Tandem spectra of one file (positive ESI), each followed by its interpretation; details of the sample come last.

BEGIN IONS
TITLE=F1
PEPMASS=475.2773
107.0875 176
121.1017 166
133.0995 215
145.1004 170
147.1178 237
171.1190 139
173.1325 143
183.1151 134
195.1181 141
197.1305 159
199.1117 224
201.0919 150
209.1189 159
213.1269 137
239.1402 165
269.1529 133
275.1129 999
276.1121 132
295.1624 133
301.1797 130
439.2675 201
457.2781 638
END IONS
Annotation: Fragments with one fitting formula: 173.1325 C13H17+, 145.1004 C11H13+, 121.1017 C9H13+. No confident formula. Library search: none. Retention 3.9 min.

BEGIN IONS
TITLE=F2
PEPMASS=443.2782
105.0716 190
107.0862 171 C8H11+
131.0859 285 C10H11+
133.1001 453 C10H13+
137.0611 256
159.0814 189
159.1177 175
163.0734 229
163.1485 216 C12H19+
177.0911 999 C11H13O2+
179.1048 165
183.1113 160
185.1334 165
187.1083 164
187.1495 221
205.1225 235 C13H17O2+
207.1358 165
243.2118 217
269.1540 253 C18H21O2+
271.2058 349 C19H27O+
289.2151 703 C19H29O2+
363.2351 172
END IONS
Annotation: Ion formula probably C27H39O5+. Estimated probability 0.83. Retention 3.8 min.
Possible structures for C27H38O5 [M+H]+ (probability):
C=C(CCC=C(C)C(O)C(O)C=C(C)C)C(=O)CCC1(C)CCc2cc(O)cc(C)c2O1: 10%
CC(C)=CC(O)C(=O)C(C)=CC(O)CC(C)=CCCC1(C)CCc2cc(O)cc(C)c2O1: 3%
other: 87%

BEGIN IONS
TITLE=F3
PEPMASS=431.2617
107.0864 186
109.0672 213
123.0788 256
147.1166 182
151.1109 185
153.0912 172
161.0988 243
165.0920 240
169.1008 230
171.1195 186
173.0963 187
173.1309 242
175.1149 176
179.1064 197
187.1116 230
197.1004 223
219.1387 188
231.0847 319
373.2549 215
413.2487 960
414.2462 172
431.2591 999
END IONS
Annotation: Fragments with one fitting formula: 169.1008 C13H13+, 147.1166 C11H15+. Ranked ion formulas (unconfirmed): C26H39O3S+, score 0.11. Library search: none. Retention 3.9 min.

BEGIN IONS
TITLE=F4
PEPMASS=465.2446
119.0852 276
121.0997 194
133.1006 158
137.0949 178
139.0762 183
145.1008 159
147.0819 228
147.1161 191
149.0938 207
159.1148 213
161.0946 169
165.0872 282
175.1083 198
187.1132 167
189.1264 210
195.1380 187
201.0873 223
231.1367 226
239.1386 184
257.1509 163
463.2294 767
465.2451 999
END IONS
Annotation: Ion formula probably C23H38NaO8+. Retention 3.9 min.

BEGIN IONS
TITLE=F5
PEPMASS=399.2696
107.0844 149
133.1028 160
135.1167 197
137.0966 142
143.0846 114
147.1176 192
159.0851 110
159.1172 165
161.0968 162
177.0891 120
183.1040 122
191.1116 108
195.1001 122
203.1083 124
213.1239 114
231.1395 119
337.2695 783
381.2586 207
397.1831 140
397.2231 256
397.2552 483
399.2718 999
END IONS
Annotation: Ion formula probably C20H40NaO6+. This scan alone may not settle the call. Retention 3.7 min.

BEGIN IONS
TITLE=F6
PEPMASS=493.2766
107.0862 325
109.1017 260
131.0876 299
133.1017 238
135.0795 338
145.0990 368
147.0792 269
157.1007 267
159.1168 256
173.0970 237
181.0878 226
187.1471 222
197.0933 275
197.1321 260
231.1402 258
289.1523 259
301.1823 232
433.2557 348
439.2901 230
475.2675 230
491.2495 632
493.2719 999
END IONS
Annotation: Losses from the precursor: H2O to 475.2675, C2H4O2 to 433.2557. Fragments with one fitting formula: 159.1168 C12H15+, 157.1007 C12H13+, 133.1017 C10H13+, 109.1017 C8H13+, 107.0862 C8H11+. No confident formula. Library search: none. Retention 4.0 min.

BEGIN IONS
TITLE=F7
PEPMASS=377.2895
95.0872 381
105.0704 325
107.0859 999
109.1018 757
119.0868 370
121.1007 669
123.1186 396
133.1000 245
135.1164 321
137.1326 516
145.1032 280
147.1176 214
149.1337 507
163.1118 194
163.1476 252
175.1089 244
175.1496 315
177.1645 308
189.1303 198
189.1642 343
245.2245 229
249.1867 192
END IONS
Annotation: Ranked ion formulas (unconfirmed): C20H41O6+, score 0.51. Top candidate: [M+H]+ of C20H40O6. Assuming C20H41O6+: fragments: 189.1642 C14H21+, 177.1645 C13H21+, 163.1476 C12H19+, 163.1118 C11H15O+, 147.1176 C11H15+, 137.1326 C10H17+, 135.1164 C10H15+, 121.1007 C9H13+, 109.1018 C8H13+, 107.0859 C8H11+, 105.0704 C8H9+. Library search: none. Retention 3.7 min.

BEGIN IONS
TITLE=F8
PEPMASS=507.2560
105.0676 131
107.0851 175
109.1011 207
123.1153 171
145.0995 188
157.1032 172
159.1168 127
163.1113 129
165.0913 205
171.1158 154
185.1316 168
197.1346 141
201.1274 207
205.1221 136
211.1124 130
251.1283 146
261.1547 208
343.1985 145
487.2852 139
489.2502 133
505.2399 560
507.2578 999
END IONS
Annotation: Ion formula probably C27H39O9+. This scan alone may not settle the call. Retention 4.0 min.

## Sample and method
Source: Atta texana
Acquired on: maXis
Sample: method: C18 reversed phase LC, maXis Q-TOF, ESI positive; extract: dichloromethane-methanol (2:1); setting: fungus garden layer B; material: fungus garden
Data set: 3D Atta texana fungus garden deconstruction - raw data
Tags: Atta texana, Fungus-growing Atta texana
MassIVE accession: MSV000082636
